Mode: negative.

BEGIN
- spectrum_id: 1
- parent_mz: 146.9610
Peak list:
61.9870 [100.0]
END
Reads as inorganic or metal-containing ion. A better scan would help confirm this. Estimated probability 0.78. The spectrum may be mixed. RT = 10.4 min Energy setting: 30.

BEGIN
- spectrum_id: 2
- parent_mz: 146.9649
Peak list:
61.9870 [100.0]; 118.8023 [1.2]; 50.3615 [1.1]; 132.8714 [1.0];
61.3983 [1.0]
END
Reads as inorganic or metal-containing ion. A better scan would help confirm this. Estimated probability 0.74. RT = 10.5 min Energy setting: 30.

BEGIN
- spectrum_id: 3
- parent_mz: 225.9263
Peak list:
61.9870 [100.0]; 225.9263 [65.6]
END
Reads as inorganic or metal-containing ion. A better scan would help confirm this. Estimated probability 0.78. RT = 10.5 min Energy setting: 30.

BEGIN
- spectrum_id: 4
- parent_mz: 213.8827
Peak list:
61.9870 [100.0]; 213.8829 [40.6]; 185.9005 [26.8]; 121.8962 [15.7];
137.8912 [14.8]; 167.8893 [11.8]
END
Reads as inorganic or metal-containing ion. Estimated probability 0.80. RT = 10.6 min Energy setting: 30.

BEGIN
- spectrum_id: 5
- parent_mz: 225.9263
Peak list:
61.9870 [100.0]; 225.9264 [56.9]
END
Reads as inorganic or metal-containing ion. A better scan would help confirm this. Estimated probability 0.78. RT = 10.6 min Energy setting: 30.

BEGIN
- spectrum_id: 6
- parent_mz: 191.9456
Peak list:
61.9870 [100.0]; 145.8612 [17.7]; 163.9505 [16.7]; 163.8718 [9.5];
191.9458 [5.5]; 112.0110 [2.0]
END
Reads as inorganic or metal-containing ion. Estimated probability 0.80. RT = 10.6 min Energy setting: 30.

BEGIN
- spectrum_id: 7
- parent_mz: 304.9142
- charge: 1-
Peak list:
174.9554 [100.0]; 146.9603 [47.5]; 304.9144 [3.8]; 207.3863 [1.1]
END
Reads as inorganic or metal-containing ion. A better scan would help confirm this. Estimated probability 0.78. RT = 10.6 min Energy setting: 30.

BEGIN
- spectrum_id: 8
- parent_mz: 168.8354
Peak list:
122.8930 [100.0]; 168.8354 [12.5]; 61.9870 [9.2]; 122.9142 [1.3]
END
Reads as inorganic or metal-containing ion. A better scan would help confirm this. Estimated probability 0.78. The spectrum may be mixed. RT = 10.7 min Energy setting: 30.

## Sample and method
Organism: Arabidopsis thaliana
Mass spectrometer: Thermo Q Exactive HF hybrid Orbitrap
Material: plant tissue
Method: HILIC amide, negative mode
Data set: Arabidopsis Nit1 knockout metabolomics
Accession: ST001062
